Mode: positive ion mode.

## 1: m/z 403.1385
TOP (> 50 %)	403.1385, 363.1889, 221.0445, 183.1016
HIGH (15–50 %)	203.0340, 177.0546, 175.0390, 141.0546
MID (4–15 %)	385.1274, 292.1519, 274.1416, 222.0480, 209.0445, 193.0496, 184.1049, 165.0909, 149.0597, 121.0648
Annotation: Ion C21H23O8+, likely [M+H]+ of C21H22O8; structure open. (p = 0.92). Retention time: 3.8 min.
Peaks:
- 121.0648: C8H9O+
- 141.0546: C7H9O3+
- 149.0597: C9H9O2+
- 165.0909: C10H13O2+
- 175.0390: C10H7O3+
- 177.0546: C10H9O3+
- 183.1016: C10H15O3+
- 193.0496: C10H9O4+
- 203.0340: C11H7O4+
- 209.0445: C10H9O5+
- 221.0445: C11H9O5+
- 385.1274: C21H21O7+
- 403.1385: C21H23O8+ (precursor)

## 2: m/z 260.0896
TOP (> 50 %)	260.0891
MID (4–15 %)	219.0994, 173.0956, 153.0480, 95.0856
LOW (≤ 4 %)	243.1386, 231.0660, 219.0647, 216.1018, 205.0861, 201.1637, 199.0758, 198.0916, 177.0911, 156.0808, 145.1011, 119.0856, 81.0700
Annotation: The ion is C12H15NNaO4+. This ion alone may not settle the call. (p = 0.95). Retention time: 3.9 min.
Peaks:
- 81.0700: C6H9+
- 95.0856: C7H11+
- 119.0856: C9H11+
- 145.1011: C11H13+
- 156.0808: C11H10N+
- 173.0956: C12H13O+
- 177.0911: C11H13O2+
- 205.0861: C12H13O3+
- 219.0647: C12H11O4+
- 260.0891: C12H15NNaO4+ (precursor)

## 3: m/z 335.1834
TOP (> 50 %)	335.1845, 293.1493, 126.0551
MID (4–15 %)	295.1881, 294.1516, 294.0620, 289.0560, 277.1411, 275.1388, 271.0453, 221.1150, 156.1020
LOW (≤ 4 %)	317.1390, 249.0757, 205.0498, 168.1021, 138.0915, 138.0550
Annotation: By mass alone: 156.1020 C8H14NO2+, 126.0551 C6H8NO2+. Retention time: 3.9 min.

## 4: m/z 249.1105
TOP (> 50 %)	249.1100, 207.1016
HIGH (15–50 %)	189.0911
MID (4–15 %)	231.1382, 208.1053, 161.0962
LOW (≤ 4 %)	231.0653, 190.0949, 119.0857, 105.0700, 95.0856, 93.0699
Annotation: Tentative composition C12H18NaO4+. A better scan would help confirm this. (p = 0.59). Retention time: 4.0 min.
Peaks:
- 161.0962: C11H13O+
- 189.0911: C12H13O2+
- 207.1016: C12H15O3+
- 249.1100: C12H18NaO4+ (precursor)

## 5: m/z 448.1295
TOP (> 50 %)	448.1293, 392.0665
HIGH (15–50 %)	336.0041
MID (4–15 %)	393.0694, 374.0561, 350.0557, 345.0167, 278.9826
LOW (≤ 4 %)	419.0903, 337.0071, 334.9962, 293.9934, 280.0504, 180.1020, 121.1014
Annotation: Likely metal adduct ion. (p = 0.50). Retention time: 4.0 min.

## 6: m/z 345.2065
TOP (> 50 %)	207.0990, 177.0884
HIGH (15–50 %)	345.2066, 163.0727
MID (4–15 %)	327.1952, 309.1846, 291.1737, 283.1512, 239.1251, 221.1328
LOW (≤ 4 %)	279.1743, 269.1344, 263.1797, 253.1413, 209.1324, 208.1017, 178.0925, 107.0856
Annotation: The ion is C21H29O4+. A better scan would help confirm this. Much of the strong signal is not assigned to this ion. Retention time: 4.0 min.

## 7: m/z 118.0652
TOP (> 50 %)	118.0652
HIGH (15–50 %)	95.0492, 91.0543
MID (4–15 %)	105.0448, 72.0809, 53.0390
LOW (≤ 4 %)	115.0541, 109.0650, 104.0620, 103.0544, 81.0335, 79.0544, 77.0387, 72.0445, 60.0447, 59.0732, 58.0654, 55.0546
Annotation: The ion is C8H8N+. Retention time: 4.0 min.

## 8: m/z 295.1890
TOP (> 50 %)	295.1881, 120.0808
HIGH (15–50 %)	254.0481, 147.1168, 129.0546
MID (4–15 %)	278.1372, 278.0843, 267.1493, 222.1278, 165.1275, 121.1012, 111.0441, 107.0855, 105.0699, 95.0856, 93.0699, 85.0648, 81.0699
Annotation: By mass alone: 165.1275 C11H17O+, 147.1168 C11H15+, 129.0546 C6H9O3+, 120.0808 C8H10N+, 111.0441 C6H7O2+, 107.0855 C8H11+, 105.0699 C8H9+, 95.0856 C7H11+, 93.0699 C7H9+, 85.0648 C5H9O+, 81.0699 C6H9+. Commonly read as 120.0808 (phenylalanine immonium), though other structures fit. Retention time: 4.0 min.

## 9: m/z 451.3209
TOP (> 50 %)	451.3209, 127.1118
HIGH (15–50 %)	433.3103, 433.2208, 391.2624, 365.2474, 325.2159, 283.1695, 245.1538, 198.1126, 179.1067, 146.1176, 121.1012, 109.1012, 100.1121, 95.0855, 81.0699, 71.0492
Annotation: Tentative composition C30H43O3+. (p = 0.61). Retention time: 4.1 min.
Peaks:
- 71.0492: C4H7O+
- 81.0699: C6H9+
- 95.0855: C7H11+
- 109.1012: C8H13+
- 127.1118: C8H15O+
- 179.1067: C11H15O2+
- 245.1538: C16H21O2+
- 283.1695: C19H23O2+
- 325.2159: C22H29O2+
- 365.2474: C25H33O2+
- 391.2624: C27H35O2+
- 433.3103: C30H41O2+
- 451.3209: C30H43O3+ (precursor)
Ranked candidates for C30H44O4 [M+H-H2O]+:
- ganoderic acid TR 1, CC(=CCCC(C)C1CC(O)C2(C)C3=CCC4C(C)(C)C(=O)CCC4(C)C3=CCC12C)C(=O)O, p=0.14
- something else, p=0.86

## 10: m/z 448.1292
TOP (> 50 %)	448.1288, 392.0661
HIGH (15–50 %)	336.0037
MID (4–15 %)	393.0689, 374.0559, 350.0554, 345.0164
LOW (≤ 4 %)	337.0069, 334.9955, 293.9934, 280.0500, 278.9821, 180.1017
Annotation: Likely metal adduct ion. (p = 0.50). Retention time: 4.2 min.

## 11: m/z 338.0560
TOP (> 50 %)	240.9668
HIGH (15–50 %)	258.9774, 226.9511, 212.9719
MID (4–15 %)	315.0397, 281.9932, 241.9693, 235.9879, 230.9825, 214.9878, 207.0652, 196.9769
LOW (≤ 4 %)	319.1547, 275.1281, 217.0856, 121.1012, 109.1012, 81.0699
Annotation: Likely inorganic or metal-containing ion. (p = 0.80). Retention time: 4.3 min.

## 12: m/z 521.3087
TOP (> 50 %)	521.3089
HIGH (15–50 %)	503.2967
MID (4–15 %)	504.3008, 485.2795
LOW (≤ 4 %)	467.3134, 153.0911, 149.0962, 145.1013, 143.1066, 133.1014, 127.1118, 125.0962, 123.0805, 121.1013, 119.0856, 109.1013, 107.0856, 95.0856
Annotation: Ion C27H46NaO8+, likely [M+Na]+ of C27H46O8; structure open. (p = 0.76). Retention time: 4.3 min.
Peaks:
- 95.0856: C7H11+
- 107.0856: C8H11+
- 109.1013: C8H13+
- 119.0856: C9H11+
- 123.0805: C8H11O+
- 125.0962: C8H13O+
- 127.1118: C8H15O+
- 133.1014: C10H13+
- 143.1066: C8H15O2+
- 145.1013: C11H13+
- 149.0962: C10H13O+
- 153.0911: C9H13O2+
- 503.2967: C27H44NaO7+
- 521.3089: C27H46NaO8+ (precursor)

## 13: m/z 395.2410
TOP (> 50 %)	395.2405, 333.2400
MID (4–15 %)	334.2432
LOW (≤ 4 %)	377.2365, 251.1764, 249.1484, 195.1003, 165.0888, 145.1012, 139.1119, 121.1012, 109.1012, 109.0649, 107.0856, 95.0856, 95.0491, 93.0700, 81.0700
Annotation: Ion C20H36NaO6+, likely [M+Na]+ of C20H36O6; structure open. (p = 0.85). Retention time: 4.3 min.
Peaks:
- 81.0700: C6H9+
- 95.0856: C7H11+
- 139.1119: C9H15O+
- 165.0888: C8H14NaO2+
- 333.2400: C19H34NaO3+
- 395.2405: C20H36NaO6+ (precursor)
Ranked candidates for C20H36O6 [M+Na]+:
- CCC1OC(=O)C(C)C(O)C(C)C(O)C(C)CC(C)C(=O)CC(O)C1C, p=0.14
- CCC1OC(=O)CC(O)C(C)C(O)C(C)CC(C)C(=O)C(C)C(O)C1C, p=0.13
- 8,8a-Deoxyoleandolide, CC1CC(C)C(O)C(C)C(O)C(C)C(=O)OC(C)C(C)C(O)C(C)C1=O, p=0.12
- something else, p=0.61

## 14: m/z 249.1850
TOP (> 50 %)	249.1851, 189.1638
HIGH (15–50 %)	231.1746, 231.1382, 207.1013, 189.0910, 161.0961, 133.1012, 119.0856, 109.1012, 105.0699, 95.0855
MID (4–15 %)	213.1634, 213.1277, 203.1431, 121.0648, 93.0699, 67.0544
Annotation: Ion C16H25O2+, likely [M+H]+ of C16H24O2; structure open. (p = 0.80). Retention time: 4.3 min.
Peaks:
- 67.0544: C5H7+
- 93.0699: C7H9+
- 95.0855: C7H11+
- 105.0699: C8H9+
- 109.1012: C8H13+
- 119.0856: C9H11+
- 121.0648: C8H9O+
- 133.1012: C10H13+
- 161.0961: C11H13O+
- 189.1638: C14H21+
- 203.1431: C14H19O+
- 213.1634: C16H21+
- 231.1746: C16H23O+
- 249.1851: C16H25O2+ (precursor)

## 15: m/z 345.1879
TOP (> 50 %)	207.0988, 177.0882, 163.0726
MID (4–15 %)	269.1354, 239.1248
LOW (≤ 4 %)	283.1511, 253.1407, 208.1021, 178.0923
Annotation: Tentative composition C13H25N6O5+. This ion alone may not settle the call. (p = 0.89). Retention time: 4.3 min.
Peaks:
- 163.0726: C6H7N6+
- 177.0882: C7H9N6+
- 239.1248: C9H15N6O2+
- 269.1354: C10H17N6O3+

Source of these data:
Organism or sample type: Alternaria
Instrument: Q Exactive
Study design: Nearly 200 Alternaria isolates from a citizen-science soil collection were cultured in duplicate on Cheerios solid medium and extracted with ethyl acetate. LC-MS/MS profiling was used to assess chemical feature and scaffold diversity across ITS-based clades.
Extract: ethyl acetate
Material: fungal culture extract
Time: 3 weeks
Method: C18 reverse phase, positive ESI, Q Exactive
Study: Chemical and Genetic Fungal Diversity
Tags: LCMS, ALTERNARIA
